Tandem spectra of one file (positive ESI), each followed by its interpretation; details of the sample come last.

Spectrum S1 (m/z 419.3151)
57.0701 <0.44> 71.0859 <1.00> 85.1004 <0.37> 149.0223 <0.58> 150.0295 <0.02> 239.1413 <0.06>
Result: Candidate ion formulas, none certain: C26H43O4+ (86% of fragment height). If right, neutral C26H42O4, [M+H]+. Assuming C26H43O4+: assigned ions: 149.0223 C8H5O3+, 85.1004 C6H13+, 71.0859 C5H11+, 57.0701 C4H9+. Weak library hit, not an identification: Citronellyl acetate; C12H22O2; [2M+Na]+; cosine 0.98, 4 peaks. tR 1483 s.

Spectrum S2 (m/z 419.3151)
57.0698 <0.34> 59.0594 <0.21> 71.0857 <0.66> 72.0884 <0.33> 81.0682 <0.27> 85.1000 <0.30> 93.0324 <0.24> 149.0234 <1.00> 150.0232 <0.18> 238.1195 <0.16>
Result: Fragments with one fitting formula: 71.0857 C5H11+, 59.0594 C2H7N2+, 57.0698 C4H9+. Candidate ion formulas, none certain: C26H43O4+ (52% of fragment height). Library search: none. tR 1483 s.

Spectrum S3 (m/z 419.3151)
57.0701 <1.00>(C4H9+) 71.0845 <0.26>(C5H11+) 81.0689 <0.39>(C6H9+) 93.0345 <0.42> 121.0282 <0.54>(C7H5O2+) 149.0222 <0.25>(C8H5O3+) 170.0905 <0.33> 241.1438 <0.13>(C13H21O4+) 247.1378 <0.23> 332.0582 <0.11>
Result: Tentatively Diisononyl phthalate, CC(C)CCCCCCOC(=O)c1ccccc1C(=O)OCCCCCCC(C)C or a related isomer (C26H42O4, [M+H]+). (p = 0.61). tR 1484 s.
Candidates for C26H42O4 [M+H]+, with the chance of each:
Diisononyl phthalate, CC(C)CCCCCCOC(=O)c1ccccc1C(=O)OCCCCCCC(C)C (0.11)
Bis(3,5,5-trimethylhexyl) phthalate, CC(CCOC(=O)c1ccccc1C(=O)OCCC(C)CC(C)(C)C)CC(C)(C)C (0.06)
CC(C)CCCCCCCOC(=O)c1ccccc1C(=O)OCCCCCC(C)C (0.05)
other (0.78)

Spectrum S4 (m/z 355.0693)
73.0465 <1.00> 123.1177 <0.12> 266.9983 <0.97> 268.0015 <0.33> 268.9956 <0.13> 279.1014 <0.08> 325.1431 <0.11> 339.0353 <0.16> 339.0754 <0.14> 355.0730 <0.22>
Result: Likely siloxane background ion. (p = 0.95). tR 1484 s.

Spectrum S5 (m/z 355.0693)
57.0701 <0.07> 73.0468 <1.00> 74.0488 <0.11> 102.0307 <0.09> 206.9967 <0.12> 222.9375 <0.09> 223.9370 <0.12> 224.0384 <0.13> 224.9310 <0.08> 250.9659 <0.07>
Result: Likely siloxane background ion. (p = 0.95). tR 1484 s.

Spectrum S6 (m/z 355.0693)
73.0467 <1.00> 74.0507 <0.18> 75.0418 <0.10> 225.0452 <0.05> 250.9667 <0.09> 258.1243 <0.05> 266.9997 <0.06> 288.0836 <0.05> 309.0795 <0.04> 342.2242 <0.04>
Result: Likely siloxane background ion. (p = 0.95). tR 1485 s.

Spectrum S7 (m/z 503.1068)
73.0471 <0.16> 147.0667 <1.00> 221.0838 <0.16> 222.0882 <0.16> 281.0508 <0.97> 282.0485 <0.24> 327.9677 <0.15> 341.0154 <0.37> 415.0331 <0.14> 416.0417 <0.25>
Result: Likely siloxane background ion. (p = 0.95). tR 1485 s.

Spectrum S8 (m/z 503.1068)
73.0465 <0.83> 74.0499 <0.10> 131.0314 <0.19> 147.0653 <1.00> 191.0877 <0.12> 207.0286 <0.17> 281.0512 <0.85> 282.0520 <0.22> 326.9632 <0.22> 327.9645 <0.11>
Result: Likely siloxane background ion. (p = 0.95). tR 1485 s.

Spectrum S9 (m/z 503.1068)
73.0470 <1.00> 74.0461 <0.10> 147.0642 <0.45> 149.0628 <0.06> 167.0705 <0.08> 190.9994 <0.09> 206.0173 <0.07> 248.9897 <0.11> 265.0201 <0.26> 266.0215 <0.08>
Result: Likely siloxane background ion. (p = 0.95). tR 1485 s.

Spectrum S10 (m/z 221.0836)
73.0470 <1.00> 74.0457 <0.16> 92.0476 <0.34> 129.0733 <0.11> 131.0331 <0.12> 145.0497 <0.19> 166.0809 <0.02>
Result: Likely siloxane background ion. This scan alone may not settle the call. (p = 0.93). tR 1486 s.

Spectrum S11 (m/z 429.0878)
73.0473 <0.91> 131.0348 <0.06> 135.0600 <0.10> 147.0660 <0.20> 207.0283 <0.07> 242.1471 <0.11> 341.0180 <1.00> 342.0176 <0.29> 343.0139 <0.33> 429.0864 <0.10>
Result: Likely siloxane background ion. (p = 0.95). tR 1486 s.

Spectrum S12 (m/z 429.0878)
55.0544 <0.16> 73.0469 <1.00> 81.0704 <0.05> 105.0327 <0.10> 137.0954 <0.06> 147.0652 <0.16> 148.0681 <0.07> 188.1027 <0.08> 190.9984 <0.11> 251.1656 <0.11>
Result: Likely siloxane background ion. (p = 0.95). tR 1486 s.

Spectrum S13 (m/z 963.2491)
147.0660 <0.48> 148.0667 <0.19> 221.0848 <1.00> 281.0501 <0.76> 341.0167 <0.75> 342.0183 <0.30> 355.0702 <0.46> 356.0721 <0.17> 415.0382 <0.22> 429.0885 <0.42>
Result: No formula scored well. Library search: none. tR 1487 s.

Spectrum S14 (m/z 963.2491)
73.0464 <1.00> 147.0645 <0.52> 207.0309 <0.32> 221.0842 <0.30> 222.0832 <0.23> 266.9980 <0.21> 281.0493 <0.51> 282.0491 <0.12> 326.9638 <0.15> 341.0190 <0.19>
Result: Likely siloxane background ion. (p = 0.95). tR 1487 s.

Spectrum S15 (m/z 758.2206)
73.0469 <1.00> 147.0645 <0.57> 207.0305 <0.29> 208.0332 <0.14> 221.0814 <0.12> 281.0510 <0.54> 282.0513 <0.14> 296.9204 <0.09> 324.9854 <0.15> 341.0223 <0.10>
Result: Likely siloxane background ion. (p = 0.95). tR 1487 s.

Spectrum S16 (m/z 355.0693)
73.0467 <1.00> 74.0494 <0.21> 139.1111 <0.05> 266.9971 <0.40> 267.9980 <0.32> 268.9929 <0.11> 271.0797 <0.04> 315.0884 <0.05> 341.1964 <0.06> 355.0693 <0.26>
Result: Likely siloxane background ion. (p = 0.95). tR 1488 s.

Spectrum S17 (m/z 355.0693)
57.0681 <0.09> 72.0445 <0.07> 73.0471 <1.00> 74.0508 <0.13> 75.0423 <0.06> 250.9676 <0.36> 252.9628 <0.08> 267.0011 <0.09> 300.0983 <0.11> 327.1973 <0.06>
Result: Likely siloxane background ion. (p = 0.95). tR 1488 s.

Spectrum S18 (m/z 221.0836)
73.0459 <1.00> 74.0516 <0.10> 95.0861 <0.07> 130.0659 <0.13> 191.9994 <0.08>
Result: Likely siloxane background ion. This scan alone may not settle the call. (p = 0.93). tR 1488 s.

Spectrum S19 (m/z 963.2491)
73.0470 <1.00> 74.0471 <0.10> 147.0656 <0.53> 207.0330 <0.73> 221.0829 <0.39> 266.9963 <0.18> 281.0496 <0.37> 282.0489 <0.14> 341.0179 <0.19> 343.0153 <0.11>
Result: Likely siloxane background ion. (p = 0.95). tR 1489 s.

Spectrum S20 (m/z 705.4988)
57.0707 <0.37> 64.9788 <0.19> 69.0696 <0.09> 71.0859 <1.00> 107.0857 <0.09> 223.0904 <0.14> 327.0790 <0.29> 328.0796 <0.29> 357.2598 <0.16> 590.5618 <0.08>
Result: Fragments with one fitting formula: 107.0857 C8H11+, 71.0859 C5H11+, 69.0696 C5H9+, 57.0707 C4H9+. No formula scored well. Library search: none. tR 1489 s.

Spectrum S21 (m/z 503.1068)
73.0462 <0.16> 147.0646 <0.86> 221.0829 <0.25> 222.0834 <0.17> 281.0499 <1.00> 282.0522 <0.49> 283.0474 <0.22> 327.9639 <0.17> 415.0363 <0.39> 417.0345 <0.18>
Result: Likely siloxane background ion. (p = 0.95). tR 1490 s.

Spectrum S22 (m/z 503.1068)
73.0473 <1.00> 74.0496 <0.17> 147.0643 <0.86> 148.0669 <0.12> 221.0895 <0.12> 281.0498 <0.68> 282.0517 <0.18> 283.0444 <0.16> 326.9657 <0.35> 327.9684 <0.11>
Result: Likely siloxane background ion. (p = 0.95). tR 1490 s.

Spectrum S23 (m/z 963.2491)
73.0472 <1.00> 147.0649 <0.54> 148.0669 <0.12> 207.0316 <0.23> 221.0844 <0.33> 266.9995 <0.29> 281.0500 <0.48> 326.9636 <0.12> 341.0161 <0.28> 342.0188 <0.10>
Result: Likely siloxane background ion. (p = 0.95). tR 1490 s.

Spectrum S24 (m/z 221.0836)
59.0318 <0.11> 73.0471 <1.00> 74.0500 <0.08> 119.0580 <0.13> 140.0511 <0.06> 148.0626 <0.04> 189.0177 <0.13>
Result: Likely siloxane background ion. This scan alone may not settle the call. (p = 0.93). tR 1491 s.

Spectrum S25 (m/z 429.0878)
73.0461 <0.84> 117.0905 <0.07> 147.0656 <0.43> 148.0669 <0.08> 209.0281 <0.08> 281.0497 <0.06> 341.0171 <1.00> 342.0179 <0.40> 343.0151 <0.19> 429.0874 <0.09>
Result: Likely siloxane background ion. (p = 0.95). tR 1492 s.

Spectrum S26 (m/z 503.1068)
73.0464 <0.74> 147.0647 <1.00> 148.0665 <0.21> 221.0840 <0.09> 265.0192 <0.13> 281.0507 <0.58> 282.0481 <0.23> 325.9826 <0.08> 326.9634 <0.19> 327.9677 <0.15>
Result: Likely siloxane background ion. (p = 0.95). tR 1492 s.

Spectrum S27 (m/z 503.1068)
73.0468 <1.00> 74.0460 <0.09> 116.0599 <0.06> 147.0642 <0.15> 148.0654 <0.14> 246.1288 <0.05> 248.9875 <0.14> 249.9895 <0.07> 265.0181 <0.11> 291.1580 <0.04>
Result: Likely siloxane background ion. (p = 0.95). tR 1492 s.

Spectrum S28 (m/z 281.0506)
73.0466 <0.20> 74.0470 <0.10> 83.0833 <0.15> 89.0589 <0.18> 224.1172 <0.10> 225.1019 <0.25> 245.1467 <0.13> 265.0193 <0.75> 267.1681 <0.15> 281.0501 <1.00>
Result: Likely siloxane background ion. This scan alone may not settle the call. (p = 0.93). tR 1492 s.

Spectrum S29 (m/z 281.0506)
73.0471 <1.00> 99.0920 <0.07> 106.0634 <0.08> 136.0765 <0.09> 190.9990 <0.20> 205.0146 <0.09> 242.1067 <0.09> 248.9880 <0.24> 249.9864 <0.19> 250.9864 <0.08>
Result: No formula scored well. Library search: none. tR 1493 s.

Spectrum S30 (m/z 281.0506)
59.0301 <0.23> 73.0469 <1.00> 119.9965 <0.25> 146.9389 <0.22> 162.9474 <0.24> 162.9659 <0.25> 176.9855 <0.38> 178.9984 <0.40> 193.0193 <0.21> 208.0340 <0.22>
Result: Likely siloxane background ion. This scan alone may not settle the call. (p = 0.93). tR 1493 s.

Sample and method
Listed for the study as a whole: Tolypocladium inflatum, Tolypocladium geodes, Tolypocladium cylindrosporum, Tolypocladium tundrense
MS platform: 6545 Q-TOF LC/MS
Preparation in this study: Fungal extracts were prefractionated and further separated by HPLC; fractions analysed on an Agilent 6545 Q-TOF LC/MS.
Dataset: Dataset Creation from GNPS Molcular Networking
